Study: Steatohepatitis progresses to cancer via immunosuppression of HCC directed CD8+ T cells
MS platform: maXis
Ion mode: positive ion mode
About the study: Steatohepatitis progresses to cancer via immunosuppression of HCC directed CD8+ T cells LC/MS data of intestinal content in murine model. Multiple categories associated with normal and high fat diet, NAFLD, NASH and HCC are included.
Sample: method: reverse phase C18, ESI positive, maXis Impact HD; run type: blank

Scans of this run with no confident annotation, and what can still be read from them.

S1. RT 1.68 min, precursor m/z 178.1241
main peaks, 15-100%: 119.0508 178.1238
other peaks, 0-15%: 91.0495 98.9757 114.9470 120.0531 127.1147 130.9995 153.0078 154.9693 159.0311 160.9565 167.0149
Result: Composition C11H16NO+; not identified further. This scan alone may not settle the call.

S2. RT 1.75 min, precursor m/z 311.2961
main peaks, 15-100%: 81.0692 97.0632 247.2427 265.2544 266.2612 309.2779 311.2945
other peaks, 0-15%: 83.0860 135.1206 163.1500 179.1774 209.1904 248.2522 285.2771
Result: Probably FA 18:1 ethyl ester, C20H38O2, as [M+H]+.
Assigned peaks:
  81.0692 C6H9+
  83.0860 C6H11+
  97.0632 C6H9O+
  179.1774 C13H23+
  209.1904 C14H25O+
  247.2427 C18H31+ (loss of C2H8O2)
  265.2544 C18H33O+ (loss of C2H6O)
  285.2771 C18H37O2+ (loss of C2H2)
  311.2945 C20H39O2+ precursor

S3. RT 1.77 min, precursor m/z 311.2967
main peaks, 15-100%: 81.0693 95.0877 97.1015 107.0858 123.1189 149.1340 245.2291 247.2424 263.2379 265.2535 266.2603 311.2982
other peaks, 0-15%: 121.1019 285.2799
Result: Losses from the precursor: C2H6O to 265.2535. Low-mass fragments fit 107.0858 C8H11+, 97.1015 C7H13+. Tentative formulas, best first: C20H39O2+, score 0.40.

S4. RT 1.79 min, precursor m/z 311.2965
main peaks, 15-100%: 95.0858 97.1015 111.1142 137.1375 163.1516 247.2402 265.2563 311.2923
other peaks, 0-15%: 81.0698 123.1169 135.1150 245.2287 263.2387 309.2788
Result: Best ion formula, uncertain: C20H39O2+. Likely class: Fatty Acyls.
Assigned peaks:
  81.0698 C6H9+
  95.0858 C7H11+
  97.1015 C7H13+
  123.1169 C9H15+
  135.1150 C10H15+
  245.2287 C18H29+ (loss of C2H10O2)
  247.2402 C18H31+ (loss of C2H8O2)
  263.2387 C18H31O+ (loss of C2H8O)
  311.2923 C20H39O2+ precursor

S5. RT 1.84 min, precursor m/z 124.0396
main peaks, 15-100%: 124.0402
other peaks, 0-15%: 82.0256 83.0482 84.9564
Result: Best ion formula, uncertain: C6H6NO2+.

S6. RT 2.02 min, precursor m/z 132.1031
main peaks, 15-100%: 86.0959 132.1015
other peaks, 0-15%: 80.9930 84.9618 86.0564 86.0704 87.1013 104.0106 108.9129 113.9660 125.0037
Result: C6H14NO2+; most likely C6H13NO2 as [M+H]+. No structure assigned. Likely class: Carboxylic acids and derivatives. This scan alone may not settle the call.
Ranked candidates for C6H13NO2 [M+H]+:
  Leucine, CC(C)CC(N)C(=O)O: 28%
  Isoleucine, CCC(C)C(N)C(=O)O: 3%
  other: 69%
Assigned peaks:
  86.0959 C5H12N+ (loss of CH2O2)
  132.1015 C6H14NO2+ precursor

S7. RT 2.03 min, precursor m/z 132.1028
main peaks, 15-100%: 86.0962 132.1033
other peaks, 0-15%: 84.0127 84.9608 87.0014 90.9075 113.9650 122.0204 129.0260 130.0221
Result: C6H14NO2+; most likely C6H13NO2 as [M+H]+. No structure assigned.
Ranked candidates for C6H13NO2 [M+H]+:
  Isoleucine, CCC(C)C(N)C(=O)O: 18%
  Leucine, CC(C)CC(N)C(=O)O: 5%
  other: 77%
Assigned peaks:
  86.0962 C5H12N+ (loss of CH2O2)
  132.1033 C6H14NO2+ precursor

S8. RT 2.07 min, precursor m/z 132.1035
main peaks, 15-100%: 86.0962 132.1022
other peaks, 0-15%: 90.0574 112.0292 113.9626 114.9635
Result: Tentatively Leucine, CC(C)CC(N)C(=O)O or a related isomer (C6H13NO2, [M+H]+). Likely class: Carboxylic acids and derivatives. This scan alone may not settle the call.
Ranked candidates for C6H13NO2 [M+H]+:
  Leucine, CC(C)CC(N)C(=O)O: 54%
  Isoleucine, CCC(C)C(N)C(=O)O: 5%
  other: 41%
Assigned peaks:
  86.0962 C5H12N+ (loss of CH2O2)
  132.1022 C6H14NO2+ precursor

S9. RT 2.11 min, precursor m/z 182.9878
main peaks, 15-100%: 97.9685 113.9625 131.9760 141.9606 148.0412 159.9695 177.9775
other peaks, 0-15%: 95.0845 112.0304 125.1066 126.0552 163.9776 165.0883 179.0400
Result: Likely inorganic or metal-containing ion.

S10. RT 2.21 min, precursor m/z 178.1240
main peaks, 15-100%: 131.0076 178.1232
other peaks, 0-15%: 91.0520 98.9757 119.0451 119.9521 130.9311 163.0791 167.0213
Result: Composition C11H16NO+; not identified further. This scan alone may not settle the call.

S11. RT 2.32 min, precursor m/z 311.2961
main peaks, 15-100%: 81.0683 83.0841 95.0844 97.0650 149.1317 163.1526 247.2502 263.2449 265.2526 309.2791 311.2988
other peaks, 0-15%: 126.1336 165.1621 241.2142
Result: Losses from the precursor: C2H6O to 265.2526. Low-mass fragments fit 83.0841 C6H11+.

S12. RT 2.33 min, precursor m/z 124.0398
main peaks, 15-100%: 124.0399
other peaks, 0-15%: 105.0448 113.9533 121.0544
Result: Best ion formula, uncertain: C6H6NO2+.

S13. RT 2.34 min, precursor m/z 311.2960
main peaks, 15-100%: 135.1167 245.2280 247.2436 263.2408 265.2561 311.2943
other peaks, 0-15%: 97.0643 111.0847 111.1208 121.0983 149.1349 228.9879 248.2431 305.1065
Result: Best ion formula, uncertain: C20H39O2+.

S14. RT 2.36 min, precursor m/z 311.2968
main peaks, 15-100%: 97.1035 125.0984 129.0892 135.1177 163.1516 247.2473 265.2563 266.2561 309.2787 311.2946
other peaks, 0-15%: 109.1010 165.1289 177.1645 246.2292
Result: Best ion formula, uncertain: C20H39O2+. Much of the strong signal is not assigned to this ion.

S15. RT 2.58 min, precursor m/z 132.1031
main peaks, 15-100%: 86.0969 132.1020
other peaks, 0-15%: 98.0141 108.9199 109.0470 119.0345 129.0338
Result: C6H14NO2+; most likely C6H13NO2 as [M+H]+. No structure assigned.
Ranked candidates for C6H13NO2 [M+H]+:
  Leucine, CC(C)CC(N)C(=O)O: 19%
  Isoleucine, CCC(C)C(N)C(=O)O: 4%
  other: 77%
Assigned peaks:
  86.0969 C5H12N+ (loss of CH2O2)
  132.1020 C6H14NO2+ precursor

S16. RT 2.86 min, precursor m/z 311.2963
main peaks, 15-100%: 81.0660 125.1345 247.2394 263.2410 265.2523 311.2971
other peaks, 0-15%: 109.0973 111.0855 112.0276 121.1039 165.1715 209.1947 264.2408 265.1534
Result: C20H39O2+; most likely C20H38O2 as [M+H]+. No structure assigned.

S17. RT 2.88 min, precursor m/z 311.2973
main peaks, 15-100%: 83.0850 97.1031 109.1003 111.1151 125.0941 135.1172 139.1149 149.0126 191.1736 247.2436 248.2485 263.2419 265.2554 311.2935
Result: Best ion formula, uncertain: C20H39O2+.

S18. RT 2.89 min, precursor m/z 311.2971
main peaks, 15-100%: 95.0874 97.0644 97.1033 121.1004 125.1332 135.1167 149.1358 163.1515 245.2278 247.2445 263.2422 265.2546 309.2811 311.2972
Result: Probably FA 18:1 ethyl ester, C20H38O2, as [M+H]+.
Assigned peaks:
  97.0644 C6H9O+
  121.1004 C9H13+
  125.1332 C9H17+
  135.1167 C10H15+
  245.2278 C18H29+ (loss of C2H10O2)
  247.2445 C18H31+ (loss of C2H8O2)
  265.2546 C18H33O+ (loss of C2H6O)
  311.2972 C20H39O2+ precursor

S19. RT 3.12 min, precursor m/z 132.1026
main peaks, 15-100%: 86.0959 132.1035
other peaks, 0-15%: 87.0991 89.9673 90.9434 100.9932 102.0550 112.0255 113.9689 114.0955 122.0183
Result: Losses from the precursor: CH2O2 to 86.0959. Low-mass fragments fit 86.0959 C5H12N+. Commonly read as 86.0959 (leucine or isoleucine immonium), though other structures fit. Tentative formulas, best first: C6H14NO2+, score 0.62. Top candidate: [M+H]+ of C6H13NO2.

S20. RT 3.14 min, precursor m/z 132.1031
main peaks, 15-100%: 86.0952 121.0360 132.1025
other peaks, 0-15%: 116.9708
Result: C6H14NO2+; most likely C6H13NO2 as [M+H]+. No structure assigned. Likely class: Carboxylic acids and derivatives.
Ranked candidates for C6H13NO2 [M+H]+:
  Isoleucine, CCC(C)C(N)C(=O)O: 30%
  Leucine, CC(C)CC(N)C(=O)O: 4%
  other: 66%
Assigned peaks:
  86.0952 C5H12N+ (loss of CH2O2)
  132.1025 C6H14NO2+ precursor

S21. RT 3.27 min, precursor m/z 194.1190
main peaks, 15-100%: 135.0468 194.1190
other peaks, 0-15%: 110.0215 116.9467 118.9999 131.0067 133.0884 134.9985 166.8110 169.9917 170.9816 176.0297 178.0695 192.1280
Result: Best ion formula, uncertain: C11H16NO2+. This scan alone may not settle the call.

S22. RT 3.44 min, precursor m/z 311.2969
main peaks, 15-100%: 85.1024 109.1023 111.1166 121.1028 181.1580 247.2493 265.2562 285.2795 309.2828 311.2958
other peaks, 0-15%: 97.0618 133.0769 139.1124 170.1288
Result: Best ion formula, uncertain: C20H39O2+.

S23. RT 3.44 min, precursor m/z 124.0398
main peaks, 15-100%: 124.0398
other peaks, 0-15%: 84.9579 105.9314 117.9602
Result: Composition C6H6NO2+; not identified further. This scan alone may not settle the call.

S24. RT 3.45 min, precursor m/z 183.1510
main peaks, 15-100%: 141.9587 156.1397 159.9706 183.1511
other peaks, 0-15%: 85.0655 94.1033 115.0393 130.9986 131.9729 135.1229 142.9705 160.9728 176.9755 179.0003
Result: C10H19N2O+; most likely C10H18N2O as [M+H]+. No structure assigned. This scan alone may not settle the call.
Assigned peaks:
  85.0655 C5H9O+ (loss of C5H10N2)
  156.1397 C9H18NO+ (loss of HCN)
  183.1511 C10H19N2O+ precursor

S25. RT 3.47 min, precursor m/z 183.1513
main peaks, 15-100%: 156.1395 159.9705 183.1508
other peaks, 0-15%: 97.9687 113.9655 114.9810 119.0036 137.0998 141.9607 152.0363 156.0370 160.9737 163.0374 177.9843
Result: C10H19N2O+; most likely C10H18N2O as [M+H]+. No structure assigned. This scan alone may not settle the call.
Assigned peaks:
  156.1395 C9H18NO+ (loss of HCN)
  183.1508 C10H19N2O+ precursor

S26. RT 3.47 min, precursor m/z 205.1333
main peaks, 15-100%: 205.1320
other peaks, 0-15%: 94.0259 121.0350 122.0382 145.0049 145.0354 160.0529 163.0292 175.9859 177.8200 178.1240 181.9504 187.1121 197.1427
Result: Best ion formula, uncertain: C10H18N2NaO+. This scan alone may not settle the call.

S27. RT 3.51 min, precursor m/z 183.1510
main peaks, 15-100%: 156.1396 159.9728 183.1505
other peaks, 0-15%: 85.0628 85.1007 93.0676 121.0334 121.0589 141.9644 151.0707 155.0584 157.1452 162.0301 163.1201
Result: C10H19N2O+; most likely C10H18N2O as [M+H]+. No structure assigned. This scan alone may not settle the call.
Assigned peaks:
  156.1396 C9H18NO+ (loss of HCN)
  183.1505 C10H19N2O+ precursor

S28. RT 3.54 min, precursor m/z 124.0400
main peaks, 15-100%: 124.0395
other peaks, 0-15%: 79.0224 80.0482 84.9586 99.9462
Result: Best ion formula, uncertain: C6H6NO2+.

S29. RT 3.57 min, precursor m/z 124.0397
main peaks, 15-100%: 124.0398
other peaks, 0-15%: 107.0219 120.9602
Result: Composition C6H6NO2+; not identified further. This scan alone may not settle the call.
